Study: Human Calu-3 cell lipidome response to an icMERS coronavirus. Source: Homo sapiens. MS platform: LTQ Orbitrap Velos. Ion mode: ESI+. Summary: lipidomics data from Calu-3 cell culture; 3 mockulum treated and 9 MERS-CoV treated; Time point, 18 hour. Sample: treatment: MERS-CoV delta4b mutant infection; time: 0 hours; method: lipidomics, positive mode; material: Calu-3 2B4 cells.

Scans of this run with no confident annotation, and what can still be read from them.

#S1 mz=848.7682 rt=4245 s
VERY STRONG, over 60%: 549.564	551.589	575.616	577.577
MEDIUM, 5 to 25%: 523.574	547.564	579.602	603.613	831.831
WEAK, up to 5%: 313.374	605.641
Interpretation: Tentative composition C53H102NO6+. A better scan would help confirm this.

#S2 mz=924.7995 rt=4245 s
VERY STRONG, over 60%: 577.628 [C40H81O+]
STRONG, 25 to 60%: 907.870
MEDIUM, 5 to 25%: 313.274 [C19H37O3+]	579.641 [C40H83O+]	603.653	605.659 [C42H85O+]	623.599	625.642	651.621
WEAK, up to 5%: 295.248	889.863
Interpretation: Tentative composition C59H106NO6+.

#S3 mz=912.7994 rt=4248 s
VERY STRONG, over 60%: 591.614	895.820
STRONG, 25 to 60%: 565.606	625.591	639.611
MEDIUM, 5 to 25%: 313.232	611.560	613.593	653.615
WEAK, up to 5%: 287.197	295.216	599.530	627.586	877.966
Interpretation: Tentative composition C58H106NO6+. A better scan would help confirm this.

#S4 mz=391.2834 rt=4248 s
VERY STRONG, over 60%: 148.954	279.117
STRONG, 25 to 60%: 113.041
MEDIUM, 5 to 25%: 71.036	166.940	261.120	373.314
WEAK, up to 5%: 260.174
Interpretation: Tentative composition C24H39O4+. A better scan would help confirm this. Some main peaks are unassigned, so the spectrum may be mixed.

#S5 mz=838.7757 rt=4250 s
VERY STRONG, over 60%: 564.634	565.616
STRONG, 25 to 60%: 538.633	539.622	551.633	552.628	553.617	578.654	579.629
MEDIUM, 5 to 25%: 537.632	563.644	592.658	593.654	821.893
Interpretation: Ion formula C52H102NO6+; adduct and structure open. What was isolated is the M+2 isotope of that ion.

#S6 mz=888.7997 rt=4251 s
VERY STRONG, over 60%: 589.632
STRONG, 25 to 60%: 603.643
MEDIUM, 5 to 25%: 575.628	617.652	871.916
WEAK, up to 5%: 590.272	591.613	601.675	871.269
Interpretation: Tentative composition C56H106NO6+.

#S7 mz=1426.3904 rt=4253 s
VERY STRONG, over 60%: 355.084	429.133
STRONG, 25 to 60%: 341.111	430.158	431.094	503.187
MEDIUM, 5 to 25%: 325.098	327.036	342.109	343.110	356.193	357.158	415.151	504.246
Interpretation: Likely siloxane background ion. A better scan would help confirm this. Estimated probability 0.93.

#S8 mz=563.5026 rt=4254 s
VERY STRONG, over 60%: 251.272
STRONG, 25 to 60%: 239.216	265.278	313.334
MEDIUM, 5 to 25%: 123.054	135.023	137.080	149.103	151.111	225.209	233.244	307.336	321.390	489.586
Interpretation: Ion formula C36H67O4+; adduct and structure open. A better scan would help confirm this.

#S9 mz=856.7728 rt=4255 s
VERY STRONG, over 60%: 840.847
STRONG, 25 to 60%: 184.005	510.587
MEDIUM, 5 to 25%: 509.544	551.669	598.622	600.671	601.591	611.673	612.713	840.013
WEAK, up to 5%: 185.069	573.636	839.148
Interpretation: Tentative composition C55H102NO5+. A better scan would help confirm this. Some main peaks are unassigned, so the spectrum may be mixed.

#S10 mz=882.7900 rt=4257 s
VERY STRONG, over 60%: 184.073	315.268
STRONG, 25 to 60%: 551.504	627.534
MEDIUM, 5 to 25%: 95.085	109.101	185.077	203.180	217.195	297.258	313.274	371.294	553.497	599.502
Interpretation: Small ions: 109.101 C8H13+, 95.085 C7H11+. No confident formula. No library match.

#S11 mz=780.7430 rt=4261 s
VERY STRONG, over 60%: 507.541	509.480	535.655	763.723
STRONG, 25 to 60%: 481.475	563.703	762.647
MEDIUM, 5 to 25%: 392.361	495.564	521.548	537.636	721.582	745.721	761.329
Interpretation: Tentative composition C49H98NO5+.

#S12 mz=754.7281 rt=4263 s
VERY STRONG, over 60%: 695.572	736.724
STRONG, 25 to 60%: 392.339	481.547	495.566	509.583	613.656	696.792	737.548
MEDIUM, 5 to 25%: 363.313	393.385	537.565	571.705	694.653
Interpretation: Tentative composition C47H96NO5+.

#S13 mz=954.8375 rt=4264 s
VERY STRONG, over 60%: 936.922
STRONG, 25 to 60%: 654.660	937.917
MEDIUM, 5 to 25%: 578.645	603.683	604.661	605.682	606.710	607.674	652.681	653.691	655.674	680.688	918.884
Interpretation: Tentative composition C61H110NO6+. What was isolated is the M+2 isotope of that ion.

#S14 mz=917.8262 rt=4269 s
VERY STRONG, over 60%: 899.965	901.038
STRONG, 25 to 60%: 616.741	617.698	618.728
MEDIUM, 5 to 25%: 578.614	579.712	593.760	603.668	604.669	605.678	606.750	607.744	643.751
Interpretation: Tentative composition C57H109N2O6+. A better scan would help confirm this.

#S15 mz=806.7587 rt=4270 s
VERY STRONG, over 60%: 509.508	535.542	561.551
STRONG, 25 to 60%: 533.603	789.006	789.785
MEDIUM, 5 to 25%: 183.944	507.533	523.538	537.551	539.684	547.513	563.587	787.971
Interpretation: Tentative composition C51H100NO5+.

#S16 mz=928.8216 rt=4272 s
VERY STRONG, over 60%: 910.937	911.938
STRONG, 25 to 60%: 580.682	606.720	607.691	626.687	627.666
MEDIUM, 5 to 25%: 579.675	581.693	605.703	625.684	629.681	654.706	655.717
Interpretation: Ion formula C59H108NO6+; adduct and structure open. What was isolated is the M+2 isotope of that ion.

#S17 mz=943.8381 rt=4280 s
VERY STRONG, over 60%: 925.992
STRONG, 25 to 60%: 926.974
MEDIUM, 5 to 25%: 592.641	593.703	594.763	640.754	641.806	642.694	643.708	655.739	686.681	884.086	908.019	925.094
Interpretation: Tentative composition C59H111N2O6+. This ion alone may not settle the call. Some main peaks are unassigned, so the spectrum may be mixed.

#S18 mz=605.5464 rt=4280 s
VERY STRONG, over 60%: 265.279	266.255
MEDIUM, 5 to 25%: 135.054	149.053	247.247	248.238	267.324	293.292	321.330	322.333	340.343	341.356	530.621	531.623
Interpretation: Ion formula C39H73O4+; adduct and structure open. A better scan would help confirm this.

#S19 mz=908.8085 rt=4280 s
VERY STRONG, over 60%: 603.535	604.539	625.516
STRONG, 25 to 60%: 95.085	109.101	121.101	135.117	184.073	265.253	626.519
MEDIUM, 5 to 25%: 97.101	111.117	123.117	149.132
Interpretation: Small ions: 149.132 C11H17+, 135.117 C10H15+, 123.117 C9H15+, 121.101 C9H13+, 111.117 C8H15+, 109.101 C8H13+, 97.101 C7H13+, 95.085 C7H11+. No confident formula. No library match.

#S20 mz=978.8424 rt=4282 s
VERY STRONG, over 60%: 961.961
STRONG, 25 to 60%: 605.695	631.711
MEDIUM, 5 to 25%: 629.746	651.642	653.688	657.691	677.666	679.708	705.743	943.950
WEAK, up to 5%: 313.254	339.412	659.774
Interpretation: Ion formula C63H112NO6+; adduct and structure open. A better scan would help confirm this.

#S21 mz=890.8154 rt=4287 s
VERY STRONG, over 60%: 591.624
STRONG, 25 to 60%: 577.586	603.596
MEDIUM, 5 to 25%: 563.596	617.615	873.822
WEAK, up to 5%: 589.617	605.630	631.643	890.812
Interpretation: Tentative composition C56H108NO6+.

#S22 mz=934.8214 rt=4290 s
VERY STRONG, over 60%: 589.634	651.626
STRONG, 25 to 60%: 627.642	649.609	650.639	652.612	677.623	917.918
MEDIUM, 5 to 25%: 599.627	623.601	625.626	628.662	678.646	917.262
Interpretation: Tentative composition C61H108NO5+.

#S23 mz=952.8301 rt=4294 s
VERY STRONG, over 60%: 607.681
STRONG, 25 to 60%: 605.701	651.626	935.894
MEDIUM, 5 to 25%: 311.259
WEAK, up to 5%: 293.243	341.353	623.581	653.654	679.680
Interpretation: Tentative composition C61H110NO6+. A better scan would help confirm this.

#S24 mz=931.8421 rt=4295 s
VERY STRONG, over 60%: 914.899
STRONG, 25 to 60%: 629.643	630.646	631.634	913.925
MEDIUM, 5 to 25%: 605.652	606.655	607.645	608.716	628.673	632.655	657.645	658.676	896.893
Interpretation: Tentative composition C58H111N2O6+. This ion alone may not settle the call.

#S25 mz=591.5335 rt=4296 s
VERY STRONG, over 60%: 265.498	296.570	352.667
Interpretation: Ion formula C38H71O4+; adduct and structure open. A better scan would help confirm this.

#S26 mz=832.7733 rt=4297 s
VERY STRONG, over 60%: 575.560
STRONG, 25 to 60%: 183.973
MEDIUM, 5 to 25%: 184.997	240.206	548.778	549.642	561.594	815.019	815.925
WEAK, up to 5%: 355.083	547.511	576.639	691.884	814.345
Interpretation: Tentative composition C53H102NO5+.

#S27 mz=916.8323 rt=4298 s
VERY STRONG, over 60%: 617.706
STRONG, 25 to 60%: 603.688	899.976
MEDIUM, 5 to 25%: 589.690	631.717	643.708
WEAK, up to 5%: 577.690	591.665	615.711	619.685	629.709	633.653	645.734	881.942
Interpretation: Tentative composition C58H110NO6+.

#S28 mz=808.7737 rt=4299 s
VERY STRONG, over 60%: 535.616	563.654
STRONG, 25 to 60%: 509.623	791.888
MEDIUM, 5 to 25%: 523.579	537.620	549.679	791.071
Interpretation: Tentative composition C51H102NO5+.

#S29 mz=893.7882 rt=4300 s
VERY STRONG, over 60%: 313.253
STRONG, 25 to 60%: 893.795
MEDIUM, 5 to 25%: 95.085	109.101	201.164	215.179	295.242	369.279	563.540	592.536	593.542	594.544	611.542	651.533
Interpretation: Small ions: 109.101 C8H13+, 95.085 C7H11+. No confident formula. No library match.
